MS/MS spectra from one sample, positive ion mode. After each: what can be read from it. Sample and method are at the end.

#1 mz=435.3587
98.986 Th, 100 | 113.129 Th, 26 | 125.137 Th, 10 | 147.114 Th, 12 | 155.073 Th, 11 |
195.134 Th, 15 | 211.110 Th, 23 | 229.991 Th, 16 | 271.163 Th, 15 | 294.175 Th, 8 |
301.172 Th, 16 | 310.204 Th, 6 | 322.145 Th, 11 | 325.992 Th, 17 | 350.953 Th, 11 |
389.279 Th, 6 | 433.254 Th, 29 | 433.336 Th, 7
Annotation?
Ion formula C24H52O4P+; adduct and structure open. Some main peaks are unassigned, so the spectrum may be mixed. It comes off at 524 s.

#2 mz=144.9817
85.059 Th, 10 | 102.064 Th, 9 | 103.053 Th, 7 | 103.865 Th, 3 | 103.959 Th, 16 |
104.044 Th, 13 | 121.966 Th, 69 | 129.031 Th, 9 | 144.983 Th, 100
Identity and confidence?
Likely inorganic or metal-containing ion. (p = 0.80). It comes off at 559 s.

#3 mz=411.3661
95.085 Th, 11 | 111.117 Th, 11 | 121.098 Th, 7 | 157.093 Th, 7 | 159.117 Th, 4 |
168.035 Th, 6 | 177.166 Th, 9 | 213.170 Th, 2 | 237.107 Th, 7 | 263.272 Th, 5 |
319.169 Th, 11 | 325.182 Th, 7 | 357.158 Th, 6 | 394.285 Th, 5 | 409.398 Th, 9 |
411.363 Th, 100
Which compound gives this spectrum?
Low-mass fragments fit 159.117 C12H15+, 111.117 C8H15+. It comes off at 537 s.

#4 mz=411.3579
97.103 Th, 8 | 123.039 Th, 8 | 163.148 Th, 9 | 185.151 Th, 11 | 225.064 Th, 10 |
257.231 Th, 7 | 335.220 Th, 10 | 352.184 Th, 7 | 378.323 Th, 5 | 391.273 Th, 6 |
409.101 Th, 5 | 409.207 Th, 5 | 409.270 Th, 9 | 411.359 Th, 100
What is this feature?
Best ion formula, uncertain: C27H48NaO+. This scan alone may not settle the call. It comes off at 537 s.

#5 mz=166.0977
124.087 Th, 15 [C6H10N3+] | 125.070 Th, 3 [C6H9N2O+] | 126.074 Th, 3 | 166.097 Th, 100 [C8H12N3O+ precursor]
What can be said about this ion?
Likely formula C8H11N3O ([M+H]+, ion C8H12N3O+). This scan alone may not settle the call. (p = 0.81). It comes off at 522 s.

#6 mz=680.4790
133.086 Th, 3 | 251.049 Th, 5 | 287.143 Th, 4 | 307.112 Th, 3 | 327.076 Th, 17 [C18H16O4P+] |
328.087 Th, 3 | 383.140 Th, 16 [C22H24O4P+] | 384.150 Th, 5 | 439.208 Th, 32 | 440.209 Th, 7 |
495.268 Th, 38 [C30H40O4P+] | 496.264 Th, 20 [C29H39NO4P+] | 498.266 Th, 3 | 551.332 Th, 28 [C34H48O4P+] | 552.329 Th, 6 |
607.387 Th, 11 [C38H56O4P+] | 608.390 Th, 9 [C37H55NO4P+] | 609.395 Th, 3 | 652.460 Th, 3 | 663.454 Th, 100 [C42H64O4P+] |
664.456 Th, 31 | 665.461 Th, 8
Annotation?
[M+NH4]+ of C42H63O4P, probably Tris(2,4-di-tert-butylphenyl)phosphate, CC(C)(C)c1ccc(OP(=O)(Oc2ccc(C(C)(C)C)cc2C(C)(C)C)Oc2ccc(C(C)(C)C)cc2C(C)(C)C)c(C(C)(C)C)c1. (p = 0.76). It comes off at 591 s.
Possible structures for C42H63O4P [M+NH4]+ (probability): 76% Tris(2,4-di-tert-butylphenyl)phosphate, CC(C)(C)c1ccc(OP(=O)(Oc2ccc(C(C)(C)C)cc2C(C)(C)C)Oc2ccc(C(C)(C)C)cc2C(C)(C)C)c(C(C)(C)C)c1; 24% other

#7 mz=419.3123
80.952 Th, 4 | 85.100 Th, 20 [C6H13+] | 86.103 Th, 8 | 127.149 Th, 70 [C9H19+] | 149.024 Th, 100 [C8H5O3+] |
150.026 Th, 17 | 161.134 Th, 3 | 167.031 Th, 17 | 169.195 Th, 3 | 172.067 Th, 3 |
197.082 Th, 3 | 275.169 Th, 19 | 276.165 Th, 8 | 293.177 Th, 26 | 294.171 Th, 3 |
296.172 Th, 3 | 301.166 Th, 3 | 321.140 Th, 3 | 335.273 Th, 3 | 359.204 Th, 4 |
403.370 Th, 3 | 417.329 Th, 3
Best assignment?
Likely formula C26H42O4 ([M+H]+, ion C26H43O4+). This scan alone may not settle the call. (p = 0.90). It comes off at 517 s.
Possible structures for C26H42O4 [M+H]+ (probability): 30% Diisononyl phthalate, CC(C)CCCCCCOC(=O)c1ccccc1C(=O)OCCCCCCC(C)C; 10% bis(4,6-dimethylheptan-2-yl) benzene-1,2-dicarboxylate, CC(C)CC(C)CC(C)OC(=O)c1ccccc1C(=O)OC(C)CC(C)CC(C)C; 10% Di(2,6-dimethyl-4-heptyl) phthalate, CC(C)CC(CC(C)C)OC(=O)c1ccccc1C(=O)OC(CC(C)C)CC(C)C; 5% Di(2-nonyl) phthalate, CCCCCCCC(C)OC(=O)c1ccccc1C(=O)OC(C)CCCCCCC; 4% Bis(3,5,5-trimethylhexyl) phthalate, CC(CCOC(=O)c1ccccc1C(=O)OCCC(C)CC(C)(C)C)CC(C)(C)C; 41% other

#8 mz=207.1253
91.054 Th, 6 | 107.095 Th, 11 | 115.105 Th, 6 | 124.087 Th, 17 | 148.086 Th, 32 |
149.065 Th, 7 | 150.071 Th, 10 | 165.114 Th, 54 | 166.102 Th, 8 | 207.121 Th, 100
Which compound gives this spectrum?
Mass differences fit C2H2O to 165.114. Tentative formulas, best first: C10H15N4O+ (score 0.13, explains 58%). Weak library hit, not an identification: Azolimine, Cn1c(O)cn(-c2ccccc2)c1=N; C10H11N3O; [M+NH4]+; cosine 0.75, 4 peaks. It comes off at 547 s.

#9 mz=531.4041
97.100 Th, 14 [C7H13+] | 105.001 Th, 60 [C3H5O2S+] | 111.120 Th, 4 | 123.010 Th, 18 [C3H7O3S+] | 166.107 Th, 5 |
167.180 Th, 5 [C12H23+] | 169.193 Th, 5 | 171.200 Th, 4 | 177.126 Th, 5 [C12H17O+] | 227.077 Th, 6 |
273.189 Th, 25 [C15H29O2S+] | 274.187 Th, 9 | 275.191 Th, 10 | 291.199 Th, 15 [C15H31O3S+] | 292.199 Th, 12 |
333.336 Th, 5 | 342.775 Th, 5 | 345.069 Th, 6 | 345.206 Th, 16 | 346.218 Th, 7 |
529.301 Th, 5 | 531.407 Th, 100 [C30H59O5S+ precursor]
What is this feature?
Tentatively CCCCCCCCCCCCOC(=O)CCSCCC(=O)OCCCCCCC(O)CCCCC or a related isomer (C30H58O5S, [M+H]+). (p = 0.65). It comes off at 535 s.
Possible structures for C30H58O5S [M+H]+ (probability): 22% CCCCCCCCCCCCOC(=O)CCSCCC(=O)OCCCCCCC(O)CCCCC; 11% Didodecyl 3,3'-sulphinylbispropionate, CCCCCCCCCCCCOC(=O)CC[S+]([O-])CCC(=O)OCCCCCCCCCCCC; 67% other

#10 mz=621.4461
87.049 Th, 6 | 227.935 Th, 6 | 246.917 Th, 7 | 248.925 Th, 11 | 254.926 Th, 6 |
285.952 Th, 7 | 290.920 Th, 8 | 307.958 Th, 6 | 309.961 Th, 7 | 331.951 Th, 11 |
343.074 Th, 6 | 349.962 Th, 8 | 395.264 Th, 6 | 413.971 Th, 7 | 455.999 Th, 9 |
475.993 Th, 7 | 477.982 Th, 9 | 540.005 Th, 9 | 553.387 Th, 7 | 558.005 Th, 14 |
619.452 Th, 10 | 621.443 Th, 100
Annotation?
Best ion formula, uncertain: C38H62NaO5+. This ion alone may not settle the call. It comes off at 537 s.

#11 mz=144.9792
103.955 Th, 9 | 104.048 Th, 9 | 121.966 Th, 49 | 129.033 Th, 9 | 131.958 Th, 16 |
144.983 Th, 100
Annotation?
Likely inorganic or metal-containing ion. (p = 0.80). It comes off at 550 s.

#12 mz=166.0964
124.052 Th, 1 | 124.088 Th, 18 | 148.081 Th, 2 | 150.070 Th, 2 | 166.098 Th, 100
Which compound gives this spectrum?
Likely formula C8H11N3O ([M+H]+, ion C8H12N3O+). It comes off at 545 s.

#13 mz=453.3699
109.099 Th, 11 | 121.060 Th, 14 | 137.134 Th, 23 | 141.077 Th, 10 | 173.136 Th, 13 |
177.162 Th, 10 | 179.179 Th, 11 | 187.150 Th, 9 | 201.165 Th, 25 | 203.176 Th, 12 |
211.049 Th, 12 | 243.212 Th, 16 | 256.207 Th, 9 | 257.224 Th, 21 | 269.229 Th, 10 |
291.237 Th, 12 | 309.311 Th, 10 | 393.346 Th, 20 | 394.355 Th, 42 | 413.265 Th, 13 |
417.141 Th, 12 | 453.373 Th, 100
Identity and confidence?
Ion formula C31H49O2+; adduct and structure open. This scan alone may not settle the call. It comes off at 527 s.

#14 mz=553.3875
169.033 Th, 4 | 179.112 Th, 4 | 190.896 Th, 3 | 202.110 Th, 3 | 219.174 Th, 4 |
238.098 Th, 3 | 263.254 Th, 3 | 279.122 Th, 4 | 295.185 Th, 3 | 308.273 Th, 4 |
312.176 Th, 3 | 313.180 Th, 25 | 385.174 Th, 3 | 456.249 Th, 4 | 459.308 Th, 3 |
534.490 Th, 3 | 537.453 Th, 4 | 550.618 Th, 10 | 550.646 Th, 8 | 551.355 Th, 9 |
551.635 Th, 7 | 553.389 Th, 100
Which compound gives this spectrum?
Best ion formula, uncertain: C33H54NaO5+. This scan alone may not settle the call. It comes off at 536 s.

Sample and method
Species: Homo sapiens
Instrument: maXis
Preparation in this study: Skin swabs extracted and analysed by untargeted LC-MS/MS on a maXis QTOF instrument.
Clinical group: psoriasis
Material: skin swab
Study: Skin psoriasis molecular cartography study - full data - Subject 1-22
Keywords: Skin, Psoriasis
